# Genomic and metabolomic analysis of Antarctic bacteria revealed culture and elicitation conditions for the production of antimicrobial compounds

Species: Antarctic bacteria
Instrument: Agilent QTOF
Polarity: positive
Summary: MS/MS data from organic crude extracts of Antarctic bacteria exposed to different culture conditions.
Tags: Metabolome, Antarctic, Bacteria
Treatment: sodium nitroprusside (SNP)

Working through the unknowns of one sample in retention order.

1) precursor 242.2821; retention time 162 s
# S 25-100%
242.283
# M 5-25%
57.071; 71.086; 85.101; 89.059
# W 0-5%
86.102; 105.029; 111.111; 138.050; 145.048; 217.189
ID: Ion formula C16H36N+; adduct and structure open. This scan alone may not settle the call. Confidence 0.98.
Peaks: 57.071: C4H9+; 71.086: C5H11+; 85.101: C6H13+; 242.283: C16H36N+ precursor

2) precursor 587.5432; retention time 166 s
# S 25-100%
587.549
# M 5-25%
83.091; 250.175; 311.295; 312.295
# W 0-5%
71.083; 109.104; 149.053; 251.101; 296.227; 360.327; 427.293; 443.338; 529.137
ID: Ion formula C36H72N2NaO2+; adduct and structure open. Another ion of the same compound would help confirm this.

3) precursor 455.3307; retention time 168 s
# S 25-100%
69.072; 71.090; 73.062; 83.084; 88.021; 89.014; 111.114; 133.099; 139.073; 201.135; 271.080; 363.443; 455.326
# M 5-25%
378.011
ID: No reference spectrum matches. Formula: undetermined. Small ions: 83.084 C6H11+.

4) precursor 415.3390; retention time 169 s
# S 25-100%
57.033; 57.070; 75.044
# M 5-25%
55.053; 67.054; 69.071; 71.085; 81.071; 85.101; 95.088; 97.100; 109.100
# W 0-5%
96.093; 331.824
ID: Ion C24H47O5+, likely [M+H]+ of C24H46O5; structure open. Likely class: Glycerolipids. Confidence 0.77.
Possible structures for C24H48O6 [M+H-H2O]+ (probability): 0.11 3-(2,3-Dihydroxypropoxy)-2-hydroxypropyl stearate, CCCCCCCCCCCCCCCCCC(=O)OCC(O)COCC(O)CO; 0.03 [2-(2,3-dihydroxypropoxy)-3-hydroxypropyl] octadecanoate, CCCCCCCCCCCCCCCCCC(=O)OCC(CO)OCC(O)CO; 0.86 none of these
Peaks: 55.053: C4H7+; 57.033: C3H5O+; 57.070: C4H9+; 67.054: C5H7+; 69.071: C5H9+; 71.085: C5H11+; 75.044: C3H7O2+; 85.101: C6H13+; 97.100: C7H13+; 109.100: C8H13+

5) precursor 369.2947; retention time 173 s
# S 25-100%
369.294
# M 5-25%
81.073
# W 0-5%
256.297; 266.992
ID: Reads as siloxane background ion. This scan alone may not settle the call. Confidence 0.93.

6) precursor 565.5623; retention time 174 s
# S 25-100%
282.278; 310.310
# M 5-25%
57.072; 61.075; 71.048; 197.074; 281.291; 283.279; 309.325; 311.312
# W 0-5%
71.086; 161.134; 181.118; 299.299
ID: [M+H]+ of C36H72N2O2; a weak lead is N-[2-(hexadecanoylamino)ethyl]octadecanamide, CCCCCCCCCCCCCCCCCC(=O)NCCNC(=O)CCCCCCCCCCCCCCC or something close to it. Confidence 0.69.
Possible structures for C36H72N2O2 [M+H]+ (probability): 0.69 N-[2-(hexadecanoylamino)ethyl]octadecanamide, CCCCCCCCCCCCCCCCCC(=O)NCCNC(=O)CCCCCCCCCCCCCCC; 0.31 none of these
Peaks: 61.075: C2H9N2+; 71.048: C4H7O+; 71.086: C5H11+; 281.291: C18H37N2+; 282.278: C18H36NO+; 309.325: C20H41N2+; 310.310: C20H40NO+

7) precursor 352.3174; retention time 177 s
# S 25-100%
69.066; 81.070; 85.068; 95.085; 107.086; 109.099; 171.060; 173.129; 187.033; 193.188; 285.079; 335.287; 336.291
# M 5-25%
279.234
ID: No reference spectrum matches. Formula: undetermined. Small ions: 107.086 C8H11+, 81.070 C6H9+.

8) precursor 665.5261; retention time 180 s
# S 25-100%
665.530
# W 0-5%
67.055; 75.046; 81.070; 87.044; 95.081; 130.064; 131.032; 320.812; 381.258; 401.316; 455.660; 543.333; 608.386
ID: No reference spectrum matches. Formula: undetermined. Small ions: 87.044 C4H7O2+, 81.070 C6H9+, 67.055 C5H7+.

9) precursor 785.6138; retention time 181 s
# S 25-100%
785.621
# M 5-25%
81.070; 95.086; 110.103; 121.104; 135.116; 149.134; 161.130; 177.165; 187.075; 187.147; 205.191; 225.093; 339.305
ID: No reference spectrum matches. Formula: undetermined. Small ions: 149.134 C11H17+, 95.086 C7H11+.

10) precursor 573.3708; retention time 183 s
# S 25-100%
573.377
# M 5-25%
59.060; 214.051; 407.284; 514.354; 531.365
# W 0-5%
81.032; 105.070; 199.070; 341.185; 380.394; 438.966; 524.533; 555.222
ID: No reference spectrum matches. Formula: undetermined. Neutral losses: C2H2O to 531.365. Small ions: 105.070 C8H9+, 59.060 C2H7N2+.

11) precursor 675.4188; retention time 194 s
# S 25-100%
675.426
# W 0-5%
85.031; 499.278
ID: Tentative composition C40H60NaO7+. This scan alone may not settle the call.

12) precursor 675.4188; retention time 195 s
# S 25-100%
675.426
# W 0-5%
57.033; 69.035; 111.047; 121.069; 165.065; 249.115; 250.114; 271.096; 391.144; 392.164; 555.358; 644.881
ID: Tentative composition C40H60NaO7+. This scan alone may not settle the call.

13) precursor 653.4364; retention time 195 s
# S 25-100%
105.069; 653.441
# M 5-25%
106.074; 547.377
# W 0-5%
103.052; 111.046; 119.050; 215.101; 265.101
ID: Tentative composition C40H61O7+. Another ion of the same compound would help confirm this. Confidence 0.74.
Peaks: 105.069: C8H9+; 547.377: C36H51O4+; 653.441: C40H61O7+ precursor

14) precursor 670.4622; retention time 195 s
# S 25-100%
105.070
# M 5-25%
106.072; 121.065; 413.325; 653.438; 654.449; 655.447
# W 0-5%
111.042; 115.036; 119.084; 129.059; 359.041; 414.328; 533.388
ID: Ion C40H64NO7+, likely [M+NH4]+ of C40H60O7; structure open. Confidence 0.75.
Possible structures for C40H60O7 [M+NH4]+ (probability): 0.48 CCCCCCCCCCCCCCCCCC(=O)OCC(O)C1OC(c2ccc(C)cc2)OC2COC(c3ccc(C)cc3)OC21; 0.52 none of these
Peaks: 105.070: C8H9+; 111.042: C6H7O2+; 121.065: C8H9O+; 413.325: C24H45O5+; 653.438: C40H61O7+

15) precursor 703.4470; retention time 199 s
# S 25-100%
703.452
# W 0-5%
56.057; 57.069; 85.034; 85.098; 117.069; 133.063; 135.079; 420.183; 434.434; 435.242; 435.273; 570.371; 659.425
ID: Tentative composition C42H64NaO7+. This scan alone may not settle the call.

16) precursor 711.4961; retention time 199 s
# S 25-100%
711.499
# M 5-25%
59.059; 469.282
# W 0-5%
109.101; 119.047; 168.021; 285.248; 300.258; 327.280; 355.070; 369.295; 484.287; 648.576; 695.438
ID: Tentative composition C42H67N2O7+. Another ion of the same compound would help confirm this. Confidence 0.58.
Peaks: 59.059: C2H7N2+; 109.101: C8H13+; 327.280: C22H35N2+; 369.295: C22H41O4+; 711.499: C42H67N2O7+ precursor

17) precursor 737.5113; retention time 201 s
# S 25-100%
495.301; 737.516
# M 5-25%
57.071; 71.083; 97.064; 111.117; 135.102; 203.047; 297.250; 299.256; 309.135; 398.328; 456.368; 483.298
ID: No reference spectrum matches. Formula: undetermined. Small ions: 111.117 C8H15+, 57.071 C4H9+.

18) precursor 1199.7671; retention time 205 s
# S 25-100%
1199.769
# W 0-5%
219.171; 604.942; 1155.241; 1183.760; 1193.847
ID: [M+Na]+ of C73H108O12; best candidate, uncertain: Antioxidant 1010, CC(C)(C)c1cc(CCC(=O)OCC(COC(=O)CCc2cc(C(C)(C)C)c(O)c(C(C)(C)C)c2)(COC(=O)CCc2cc(C(C)(C)C)c(O)c(C(C)(C)C)c2)COC(=O)CCc2cc(C(C)(C)C)c(O)c(C(C)(C)C)c2)cc(C(C)(C)C)c1O.

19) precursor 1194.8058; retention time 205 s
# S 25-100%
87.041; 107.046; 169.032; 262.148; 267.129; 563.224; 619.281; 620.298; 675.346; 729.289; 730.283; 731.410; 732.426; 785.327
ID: Tentative composition C73H112NO12+. Another ion of the same compound would help confirm this. Confidence 0.68.
Peaks: 675.346: C40H51O9+; 729.289: C41H45O12+; 730.283: C40H44NO12+; 731.410: C44H59O9+

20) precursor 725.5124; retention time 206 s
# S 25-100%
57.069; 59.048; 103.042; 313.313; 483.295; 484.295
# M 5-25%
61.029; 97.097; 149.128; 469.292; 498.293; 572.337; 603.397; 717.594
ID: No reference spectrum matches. Formula: undetermined. Small ions: 61.029 C2H5O2+, 59.048 C3H7O+, 57.069 C4H9+.

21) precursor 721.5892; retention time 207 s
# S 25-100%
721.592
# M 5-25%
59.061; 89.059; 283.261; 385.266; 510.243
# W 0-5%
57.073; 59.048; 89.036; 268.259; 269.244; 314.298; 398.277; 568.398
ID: Tentative composition C51H77O2+. This scan alone may not settle the call.

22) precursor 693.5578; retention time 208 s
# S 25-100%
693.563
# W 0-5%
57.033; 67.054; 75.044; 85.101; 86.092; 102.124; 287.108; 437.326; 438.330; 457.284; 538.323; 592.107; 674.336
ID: Ion C40H78NaO7+, likely [M+Na]+ of C40H78O7; structure open. This scan alone may not settle the call. Confidence 0.74.
Peaks: 57.033: C3H5O+; 67.054: C5H7+; 75.044: C3H7O2+; 85.101: C6H13+; 437.326: C24H46NaO5+; 693.563: C40H78NaO7+ precursor

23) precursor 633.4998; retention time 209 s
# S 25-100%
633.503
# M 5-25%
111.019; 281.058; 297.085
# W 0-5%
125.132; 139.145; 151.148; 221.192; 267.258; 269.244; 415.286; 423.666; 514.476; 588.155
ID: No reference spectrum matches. Formula: undetermined. Small ions: 151.148 C11H19+, 125.132 C9H17+.

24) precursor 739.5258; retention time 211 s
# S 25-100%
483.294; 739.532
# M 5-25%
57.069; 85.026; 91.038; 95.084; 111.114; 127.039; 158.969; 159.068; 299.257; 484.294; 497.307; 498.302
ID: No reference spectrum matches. Formula: undetermined. Small ions: 91.038 C3H7O3+, 57.069 C4H9+.

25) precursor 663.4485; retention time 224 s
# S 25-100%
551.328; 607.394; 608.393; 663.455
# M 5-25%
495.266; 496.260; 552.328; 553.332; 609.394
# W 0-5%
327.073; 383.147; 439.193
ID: [M+H]+ of C42H63O4P, probably Tris(2,4-di-tert-butylphenyl)phosphate, CC(C)(C)c1ccc(OP(=O)(Oc2ccc(C(C)(C)C)cc2C(C)(C)C)Oc2ccc(C(C)(C)C)cc2C(C)(C)C)c(C(C)(C)C)c1. Confidence 0.88.
Possible structures for C42H63O4P [M+H]+ (probability): 0.88 Tris(2,4-di-tert-butylphenyl)phosphate, CC(C)(C)c1ccc(OP(=O)(Oc2ccc(C(C)(C)C)cc2C(C)(C)C)Oc2ccc(C(C)(C)C)cc2C(C)(C)C)c(C(C)(C)C)c1; 0.12 none of these
Peaks: 495.266: C30H40O4P+; 551.328: C34H48O4P+; 607.394: C38H56O4P+; 663.455: C42H64O4P+ precursor

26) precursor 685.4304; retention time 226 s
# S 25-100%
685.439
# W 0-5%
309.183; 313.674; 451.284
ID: Ion formula C42H63NaO4P+; adduct and structure open. Another ion of the same compound would help confirm this.

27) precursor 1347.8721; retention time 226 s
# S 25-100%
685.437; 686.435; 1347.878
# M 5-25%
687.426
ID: Ion formula C84H126NaO8P2+; adduct and structure open. Another ion of the same compound would help confirm this. Much of the strong signal is not assigned to this ion.

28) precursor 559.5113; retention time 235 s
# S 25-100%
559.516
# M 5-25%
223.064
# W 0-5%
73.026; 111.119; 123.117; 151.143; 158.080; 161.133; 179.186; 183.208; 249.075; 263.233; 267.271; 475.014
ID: Ion formula C34H68N2NaO2+; adduct and structure open. Another ion of the same compound would help confirm this.

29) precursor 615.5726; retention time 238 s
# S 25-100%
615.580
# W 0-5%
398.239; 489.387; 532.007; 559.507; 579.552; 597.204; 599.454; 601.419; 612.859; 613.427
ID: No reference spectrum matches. Formula: undetermined. Neutral losses: 2 H2O to 579.552, C4H8 to 559.507.
